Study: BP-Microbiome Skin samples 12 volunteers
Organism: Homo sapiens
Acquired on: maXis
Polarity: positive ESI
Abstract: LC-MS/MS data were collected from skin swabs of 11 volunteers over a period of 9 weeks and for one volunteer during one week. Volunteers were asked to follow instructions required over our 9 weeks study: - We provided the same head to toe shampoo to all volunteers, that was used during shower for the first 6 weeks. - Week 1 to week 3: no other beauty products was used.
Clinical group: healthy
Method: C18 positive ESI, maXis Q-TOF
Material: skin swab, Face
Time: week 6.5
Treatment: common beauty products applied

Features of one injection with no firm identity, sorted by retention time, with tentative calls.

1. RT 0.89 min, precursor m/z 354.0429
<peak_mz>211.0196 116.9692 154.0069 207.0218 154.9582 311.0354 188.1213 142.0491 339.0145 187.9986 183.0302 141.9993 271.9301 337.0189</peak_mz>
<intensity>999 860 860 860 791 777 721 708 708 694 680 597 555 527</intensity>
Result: Precursor loses HNCO to 311.0354. Candidate ion formulas, none certain: C10H16N3O7S2+, score 0.19.

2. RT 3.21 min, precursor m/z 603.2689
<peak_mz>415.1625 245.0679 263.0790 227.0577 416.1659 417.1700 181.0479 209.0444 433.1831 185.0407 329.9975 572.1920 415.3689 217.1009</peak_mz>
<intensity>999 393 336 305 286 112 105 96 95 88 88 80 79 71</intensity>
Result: Candidate ion formulas, none certain: C32H40N2NaO8+, score 0.12.

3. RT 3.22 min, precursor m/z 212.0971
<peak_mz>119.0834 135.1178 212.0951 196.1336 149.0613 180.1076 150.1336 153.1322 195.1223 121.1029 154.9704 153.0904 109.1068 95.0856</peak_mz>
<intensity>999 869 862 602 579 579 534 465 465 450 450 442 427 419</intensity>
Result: By mass alone: 135.1178 C10H15+.

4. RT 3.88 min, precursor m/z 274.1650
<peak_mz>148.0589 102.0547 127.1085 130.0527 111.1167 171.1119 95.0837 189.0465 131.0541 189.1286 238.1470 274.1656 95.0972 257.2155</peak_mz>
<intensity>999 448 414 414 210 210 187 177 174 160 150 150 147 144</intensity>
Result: Likely Glu-C8:0, CCCCCCCC(=O)NC(CCC(=O)O)C(=O)O or a close isomer (C13H23NO5, [M+H]+).

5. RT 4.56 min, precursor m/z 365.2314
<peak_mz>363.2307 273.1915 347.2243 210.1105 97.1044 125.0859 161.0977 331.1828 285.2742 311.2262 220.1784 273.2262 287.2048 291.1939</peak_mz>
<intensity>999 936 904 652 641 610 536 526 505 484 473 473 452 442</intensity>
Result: Tentative composition C19H34NaO5+. This ion alone may not settle the call. Some main peaks are unassigned, so the spectrum may be mixed.

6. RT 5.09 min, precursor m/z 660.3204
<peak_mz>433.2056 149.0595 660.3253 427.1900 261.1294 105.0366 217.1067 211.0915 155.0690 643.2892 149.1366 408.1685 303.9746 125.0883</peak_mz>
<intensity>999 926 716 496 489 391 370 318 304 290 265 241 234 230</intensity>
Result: Precursor loses NH3 to 643.2892.

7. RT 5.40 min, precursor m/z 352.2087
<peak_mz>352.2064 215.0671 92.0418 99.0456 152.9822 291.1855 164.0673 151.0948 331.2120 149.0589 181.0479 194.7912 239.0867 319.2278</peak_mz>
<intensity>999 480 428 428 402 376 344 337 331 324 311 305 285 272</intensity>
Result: Composition C17H31NNaO5+; not identified further. This ion alone may not settle the call.

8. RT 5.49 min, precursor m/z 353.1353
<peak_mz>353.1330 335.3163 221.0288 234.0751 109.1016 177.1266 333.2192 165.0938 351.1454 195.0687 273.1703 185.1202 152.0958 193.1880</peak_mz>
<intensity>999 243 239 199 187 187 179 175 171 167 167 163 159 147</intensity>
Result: Precursor loses HPO3 to 273.1703. By mass alone: 109.1016 C8H13+.

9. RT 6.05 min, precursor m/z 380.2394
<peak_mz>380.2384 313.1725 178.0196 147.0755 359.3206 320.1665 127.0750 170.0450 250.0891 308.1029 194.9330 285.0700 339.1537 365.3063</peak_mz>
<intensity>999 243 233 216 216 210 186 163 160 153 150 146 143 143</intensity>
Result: Composition C19H35NNaO5+; not identified further. This ion alone may not settle the call. Some main peaks are unassigned, so the spectrum may be mixed.

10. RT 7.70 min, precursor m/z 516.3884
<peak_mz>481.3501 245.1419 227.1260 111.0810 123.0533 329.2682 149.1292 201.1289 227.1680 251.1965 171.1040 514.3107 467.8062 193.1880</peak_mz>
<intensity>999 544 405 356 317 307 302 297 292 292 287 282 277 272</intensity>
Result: Precursor loses H2O + NH3 to 481.3501. Candidate ion formulas, none certain: C28H54NO7+, score 0.71. If right, neutral C28H53NO7, [M+H]+. Assuming C28H54NO7+: assigned ions: 481.3501 C28H49O6+, 329.2682 C19H37O4+, 227.1260 C12H19O4+, 201.1289 C14H17O+, 111.0810 C7H11O+.

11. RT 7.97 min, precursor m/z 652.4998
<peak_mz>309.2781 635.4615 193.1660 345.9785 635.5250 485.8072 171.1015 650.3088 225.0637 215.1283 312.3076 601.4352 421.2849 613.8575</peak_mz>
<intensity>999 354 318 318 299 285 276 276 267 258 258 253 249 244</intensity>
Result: Composition C34H70NO10+; not identified further. A better scan would help confirm this.

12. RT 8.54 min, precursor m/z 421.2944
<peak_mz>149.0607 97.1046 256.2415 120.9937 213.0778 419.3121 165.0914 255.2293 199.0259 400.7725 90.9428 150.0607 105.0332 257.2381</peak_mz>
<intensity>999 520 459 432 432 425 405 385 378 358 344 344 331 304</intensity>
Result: Tentative composition C25H41O5+. Some main peaks are unassigned, so the spectrum may be mixed.

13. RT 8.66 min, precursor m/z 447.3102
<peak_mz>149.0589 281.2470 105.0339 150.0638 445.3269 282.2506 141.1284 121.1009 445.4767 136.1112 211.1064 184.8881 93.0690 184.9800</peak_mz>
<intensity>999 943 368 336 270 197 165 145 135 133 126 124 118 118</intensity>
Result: Tentative composition C27H43O5+. (p = 0.58).
Peak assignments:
93.0690: C7H9+
105.0339: C7H5O+
121.1009: C9H13+
141.1284: C9H17O+
149.0589: C9H9O2+
281.2470: C18H33O2+

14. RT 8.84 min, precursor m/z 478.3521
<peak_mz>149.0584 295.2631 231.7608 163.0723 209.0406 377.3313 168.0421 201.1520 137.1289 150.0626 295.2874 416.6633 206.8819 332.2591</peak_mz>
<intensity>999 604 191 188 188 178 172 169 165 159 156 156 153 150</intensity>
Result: Tentative composition C28H48NO5+. (p = 0.57).
Peak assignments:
149.0584: C9H9O2+
295.2631: C19H35O2+
332.2591: C21H34NO2+

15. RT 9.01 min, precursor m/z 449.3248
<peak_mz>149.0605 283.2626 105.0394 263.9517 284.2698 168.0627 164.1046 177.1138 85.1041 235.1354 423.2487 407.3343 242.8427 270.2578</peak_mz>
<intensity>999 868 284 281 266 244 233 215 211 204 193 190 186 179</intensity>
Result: Tentative composition C27H45O5+. This ion alone may not settle the call.

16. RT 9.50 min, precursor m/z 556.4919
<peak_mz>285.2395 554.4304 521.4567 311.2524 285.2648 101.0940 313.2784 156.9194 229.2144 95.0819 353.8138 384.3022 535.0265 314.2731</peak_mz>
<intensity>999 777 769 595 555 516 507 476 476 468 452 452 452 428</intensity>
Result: Tentative composition C33H66NO5+. Some main peaks are unassigned, so the spectrum may be mixed.
